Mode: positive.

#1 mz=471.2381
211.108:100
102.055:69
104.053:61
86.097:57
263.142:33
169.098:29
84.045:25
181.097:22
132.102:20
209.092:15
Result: Tentative formulas, best first: C20H35N6O5S+ (96% of fragment height). Small ions: 169.098 C8H13N2O2+, 132.102 C6H14NO2+, 102.055 C4H8NO2+, 86.097 C5H12N+, 84.045 C4H6NO+. Commonly read as 86.097 (leucine or isoleucine immonium), 84.045 (glutamate or glutamine fragment), though other structures fit. tR 2.6 min.

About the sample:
The study covers: Pseudomonas, Bacillus
Instrument: Q Exactive
Sample: strain: 3610; medium: LB; time: 96 hours
Data set: Pseud Bac timecourse
